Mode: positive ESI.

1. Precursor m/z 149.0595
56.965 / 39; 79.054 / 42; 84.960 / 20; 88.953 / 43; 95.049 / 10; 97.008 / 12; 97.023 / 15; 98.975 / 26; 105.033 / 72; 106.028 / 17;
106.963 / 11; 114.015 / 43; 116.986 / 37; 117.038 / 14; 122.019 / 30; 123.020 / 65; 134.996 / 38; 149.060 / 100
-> Fragments: 105.033 C7H5O+, 95.049 C6H7O+, 79.054 C6H7+. Ion formula probably C9H9O2+. Much of the strong signal is not assigned to this ion. RT = 2.3 min

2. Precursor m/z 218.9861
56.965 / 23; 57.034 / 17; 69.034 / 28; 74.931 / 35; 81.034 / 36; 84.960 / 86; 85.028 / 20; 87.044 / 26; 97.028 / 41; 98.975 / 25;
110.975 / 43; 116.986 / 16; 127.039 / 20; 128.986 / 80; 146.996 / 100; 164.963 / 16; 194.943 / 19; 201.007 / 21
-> No annotation. RT = 2.3 min

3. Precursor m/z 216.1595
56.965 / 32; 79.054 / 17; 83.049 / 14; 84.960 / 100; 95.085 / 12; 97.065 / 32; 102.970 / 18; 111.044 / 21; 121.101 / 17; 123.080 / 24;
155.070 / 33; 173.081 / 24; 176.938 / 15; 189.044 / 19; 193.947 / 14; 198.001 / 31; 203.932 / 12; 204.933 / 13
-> Fragments: 123.080 C8H11O+, 111.044 C6H7O2+, 97.065 C6H9O+. Ion formula probably C11H22NO3+. RT = 2.3 min

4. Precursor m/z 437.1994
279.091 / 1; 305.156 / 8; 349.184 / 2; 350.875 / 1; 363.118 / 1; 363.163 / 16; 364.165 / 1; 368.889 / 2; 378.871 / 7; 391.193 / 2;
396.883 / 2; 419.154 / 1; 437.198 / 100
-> Mass differences fit CH2O2 to 391.193, C5H8O4 to 305.156. RT = 2.3 min

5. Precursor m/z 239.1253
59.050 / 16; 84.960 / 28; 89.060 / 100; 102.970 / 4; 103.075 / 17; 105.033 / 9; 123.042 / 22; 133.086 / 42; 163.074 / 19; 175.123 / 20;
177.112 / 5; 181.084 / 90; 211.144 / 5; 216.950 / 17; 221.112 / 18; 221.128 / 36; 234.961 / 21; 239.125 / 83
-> Assigned ions: 181.084 C8H14NaO3+, 163.074 C8H12NaO2+, 123.042 C5H8NaO2+, 103.075 C5H11O2+, 89.060 C4H9O2+, 59.050 C3H7O+. Ion C11H20NaO4+, likely [M+Na]+ of C11H20O4; structure open. RT = 2.3 min

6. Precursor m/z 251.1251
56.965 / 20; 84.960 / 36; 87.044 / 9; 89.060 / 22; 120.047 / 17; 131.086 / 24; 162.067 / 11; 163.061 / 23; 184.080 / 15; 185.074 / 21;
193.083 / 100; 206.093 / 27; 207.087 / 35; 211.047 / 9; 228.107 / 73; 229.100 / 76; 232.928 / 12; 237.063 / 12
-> By mass alone: 89.060 C4H9O2+, 87.044 C4H7O2+. Commonly read as 89.060 (polyethylene glycol unit), though other structures fit. RT = 2.7 min

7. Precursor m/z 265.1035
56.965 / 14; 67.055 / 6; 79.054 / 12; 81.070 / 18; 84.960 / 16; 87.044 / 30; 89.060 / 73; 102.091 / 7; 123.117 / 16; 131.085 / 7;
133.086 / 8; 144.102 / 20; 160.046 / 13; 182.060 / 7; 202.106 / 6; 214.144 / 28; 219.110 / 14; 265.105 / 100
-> Ion formula probably C12H18NaO5+. This ion alone may not settle the call. RT = 2.7 min

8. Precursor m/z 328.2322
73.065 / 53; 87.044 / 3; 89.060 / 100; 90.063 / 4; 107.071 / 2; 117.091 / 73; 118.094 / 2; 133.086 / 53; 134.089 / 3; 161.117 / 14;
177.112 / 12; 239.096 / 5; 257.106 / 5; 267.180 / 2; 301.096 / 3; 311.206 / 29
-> Mass differences fit NH3 to 311.206. Fragment formulas: 117.091 C6H13O2+, 89.060 C4H9O2+, 73.065 C4H9O+. [M+NH4]+ of C14H30O7, probably CCOCCOCCOCCOCCOCCOCCO. RT = 2.8 min.
Possible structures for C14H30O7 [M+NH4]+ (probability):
CCOCCOCCOCCOCCOCCOCCO, p=0.71
something else, p=0.29

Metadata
Species: Homo sapiens
Acquired on: Q Exactive
Study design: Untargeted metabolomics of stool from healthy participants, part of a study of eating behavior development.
Extract: ethanol-water (9:1)
Method: C18 RP-UHPLC, Q Exactive, positive mode
Clinical group: healthy
Material: stool
Dataset: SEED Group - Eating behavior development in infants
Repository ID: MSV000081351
